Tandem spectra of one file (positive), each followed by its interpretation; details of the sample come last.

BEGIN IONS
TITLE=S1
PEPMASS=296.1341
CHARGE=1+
84.0438 37 C4H6NO+
88.0388 8 C3H6NO2+
100.0755 5 C5H10NO+ (loss of C6H12O7)
103.0384 21 C4H7O3+ (loss of C7H15NO5)
116.0702 6 C5H10NO2+ (loss of C6H12O6)
130.0491 12 C5H8NO3+ (loss of C6H14O5)
134.0806 19 C5H12NO3+ (loss of C6H10O5)
144.0650 33 C6H10NO3+ (loss of C5H12O5)
148.0968 11 C6H14NO3+ (loss of C5H8O5)
152.0564 12
158.0805 42 C7H12NO3+ (loss of C4H10O5)
159.0650 11 C7H11O4+ (loss of C4H11NO4)
176.0910 26 C7H14NO4+ (loss of C4H8O4)
180.1011 20 C10H14NO2+ (loss of CH8O6)
186.0752 33 C8H12NO4+ (loss of C3H10O4)
194.1036 8
204.0859 105 C8H14NO5+ (loss of C3H8O3)
236.1295 12
237.0865 8
238.1068 12
250.1069 5
268.1039 22
278.0964 13
278.1216 15 C11H20NO7+ (loss of H2O)
278.1450 12
279.0952 12
279.1330 7
296.1312 999 C11H22NO8+ (precursor)
END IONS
[M+H]+ of C11H21NO8; best candidate, uncertain: bis(2,3-dihydroxypropyl) (2S)-2-aminopentanedioate, NC(CCC(=O)OCC(O)CO)C(=O)OCC(O)CO. Class: Carboxylic acids and derivatives. It comes off at 38 s.
Possible structures for C11H21NO8 [M+H]+ (probability): 60% bis(2,3-dihydroxypropyl) (2S)-2-aminopentanedioate, NC(CCC(=O)OCC(O)CO)C(=O)OCC(O)CO | 40% something else

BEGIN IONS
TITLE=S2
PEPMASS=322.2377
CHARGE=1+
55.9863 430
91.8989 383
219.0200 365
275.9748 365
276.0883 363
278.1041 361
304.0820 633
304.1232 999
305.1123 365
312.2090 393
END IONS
Best ion formula, uncertain: C19H32NO3+. It comes off at 43 s.

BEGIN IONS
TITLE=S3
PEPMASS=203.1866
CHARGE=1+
61.0757 327 C2H9N2+ (loss of C7H14N2O)
87.0549 77 C3H7N2O+ (loss of C6H16N2)
100.1116 203 C6H14N+ (loss of C3H9N3O)
117.1382 925 C6H17N2+ (loss of C3H6N2O)
143.0854 24
143.1175 408 C7H15N2O+ (loss of C2H8N2)
147.0799 28
157.1007 73
159.1162 30
161.0595 21
161.0957 132
175.0750 66
175.1113 88
185.0582 20
185.0953 36
186.1596 20
203.1860 999 C9H23N4O+ (precursor)
END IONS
C9H23N4O+; most likely C9H22N4O as [M+H]+. No structure assigned. It comes off at 216 s.

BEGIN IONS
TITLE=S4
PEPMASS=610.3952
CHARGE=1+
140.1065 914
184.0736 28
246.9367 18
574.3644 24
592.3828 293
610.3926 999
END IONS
Losses from the precursor: H2O to 592.3828. Small ions: 140.1065 C8H14NO+. Formula: undetermined. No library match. It comes off at 263 s.

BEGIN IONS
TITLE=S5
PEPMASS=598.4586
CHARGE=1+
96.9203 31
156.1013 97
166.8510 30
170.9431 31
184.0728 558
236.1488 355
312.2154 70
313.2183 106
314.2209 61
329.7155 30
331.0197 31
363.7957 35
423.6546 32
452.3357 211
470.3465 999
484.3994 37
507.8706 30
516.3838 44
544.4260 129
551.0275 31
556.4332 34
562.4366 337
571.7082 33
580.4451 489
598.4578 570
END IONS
Losses from the precursor: H2O to 580.4451, 2 H2O to 562.4366, 3 H2O to 544.4260. Small ions: 156.1013 C8H14NO2+. Formula: undetermined. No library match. It comes off at 513 s.

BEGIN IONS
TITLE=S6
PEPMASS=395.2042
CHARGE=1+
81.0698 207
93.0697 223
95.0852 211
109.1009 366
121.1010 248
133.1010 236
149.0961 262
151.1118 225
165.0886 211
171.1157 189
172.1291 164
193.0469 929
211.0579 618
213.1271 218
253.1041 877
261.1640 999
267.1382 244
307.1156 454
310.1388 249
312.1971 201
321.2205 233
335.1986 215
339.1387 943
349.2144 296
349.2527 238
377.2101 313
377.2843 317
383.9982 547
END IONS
Small ions: 171.1157 C13H15+, 149.0961 C10H13O+, 133.1010 C10H13+, 121.1010 C9H13+, 109.1009 C8H13+, 95.0852 C7H11+, 93.0697 C7H9+, 81.0698 C6H9+. Formula: undetermined. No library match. It comes off at 556 s.

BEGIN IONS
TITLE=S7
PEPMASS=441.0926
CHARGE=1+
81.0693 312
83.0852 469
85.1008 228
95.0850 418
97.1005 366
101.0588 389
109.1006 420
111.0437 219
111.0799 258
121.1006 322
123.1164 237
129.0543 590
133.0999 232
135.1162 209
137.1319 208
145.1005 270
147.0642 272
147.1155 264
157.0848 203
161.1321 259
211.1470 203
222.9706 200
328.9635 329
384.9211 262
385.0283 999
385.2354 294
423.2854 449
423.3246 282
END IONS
Losses from the precursor: C4H8 to 385.0283. Small ions: 161.1321 C12H17+, 145.1005 C11H13+, 137.1319 C10H17+, 135.1162 C10H15+, 129.0543 C6H9O3+, 123.1164 C9H15+, 121.1006 C9H13+, 111.0799 C7H11O+, 111.0437 C6H7O2+, 109.1006 C8H13+, 97.1005 C7H13+, 95.0850 C7H11+, 85.1008 C6H13+, 83.0852 C6H11+, 81.0693 C6H9+. Ranked ion formulas (unconfirmed): C21H17N2O9+, score 0.27. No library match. It comes off at 618 s.

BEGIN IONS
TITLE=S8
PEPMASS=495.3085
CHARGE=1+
58.9131 9
66.0330 11
71.0857 25 C5H11+
74.9425 12
76.0783 10
81.0698 18 C6H9+
85.1015 18 C6H13+
86.8744 9
89.0593 11 C4H9O2+
90.9624 9
95.0855 30 C7H11+
97.1014 23 C7H13+
103.1436 11
108.8720 10
109.1016 33 C8H13+
123.1171 20 C9H15+
133.0861 11 C6H13O3+
135.0803 12 C9H11O+
198.7714 9
200.1979 9
211.2055 10 C14H27O+
213.1916 10
233.1518 12 C15H21O2+
353.3658 12
435.2885 31
444.6752 11
477.2905 24
495.3054 999 C24H48O8P+ (precursor)
END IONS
A weak lead: PA 21:0, C24H47O8P, [M+H]+. It comes off at 621 s.

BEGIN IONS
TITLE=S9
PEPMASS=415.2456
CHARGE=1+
67.0834 17
89.0591 85
95.0848 32 C7H11+
97.0640 24 C6H9O+
107.0851 17 C8H11+
109.0642 30 C7H9O+
109.1005 28 C8H13+
119.0852 131 C9H11+
121.1008 13 C9H13+
124.1605 14
133.0851 80
135.0793 13 C9H11O+
145.1001 21 C11H13+
159.1169 18 C12H15+
161.1309 14 C12H17+
163.1473 16 C12H19+
191.1428 19 C13H19O+
199.1102 14 C14H15O+
259.1682 13 C17H23O2+ (loss of C6H13NaO3)
331.2282 13
355.3020 13
359.0143 19
369.3126 34
383.2934 13
397.3078 19
397.4228 47
407.9955 20
415.2430 999 C23H36NaO5+ (precursor)
END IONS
Best ion formula, uncertain: C23H36NaO5+. It comes off at 627 s.

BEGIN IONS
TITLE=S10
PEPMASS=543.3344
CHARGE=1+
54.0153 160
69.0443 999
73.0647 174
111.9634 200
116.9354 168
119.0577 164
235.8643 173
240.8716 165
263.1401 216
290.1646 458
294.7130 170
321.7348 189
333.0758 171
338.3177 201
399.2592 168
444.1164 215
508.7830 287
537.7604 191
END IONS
Small ions: 73.0647 C4H9O+, 69.0443 C3H5N2+. Formula: undetermined. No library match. It comes off at 677 s.

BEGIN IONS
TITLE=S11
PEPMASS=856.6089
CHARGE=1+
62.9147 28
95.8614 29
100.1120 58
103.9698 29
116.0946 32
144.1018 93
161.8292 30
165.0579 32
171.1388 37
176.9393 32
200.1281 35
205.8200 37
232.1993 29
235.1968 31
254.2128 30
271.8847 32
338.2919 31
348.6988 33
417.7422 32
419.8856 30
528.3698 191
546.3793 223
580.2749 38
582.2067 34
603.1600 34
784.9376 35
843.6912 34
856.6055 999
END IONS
Small ions: 144.1018 C7H14NO2+, 100.1120 C6H14N+. Formula: undetermined. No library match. It comes off at 684 s.

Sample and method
Source given for the study: environmental samples
MS platform: LTQ Orbitrap Elite
Study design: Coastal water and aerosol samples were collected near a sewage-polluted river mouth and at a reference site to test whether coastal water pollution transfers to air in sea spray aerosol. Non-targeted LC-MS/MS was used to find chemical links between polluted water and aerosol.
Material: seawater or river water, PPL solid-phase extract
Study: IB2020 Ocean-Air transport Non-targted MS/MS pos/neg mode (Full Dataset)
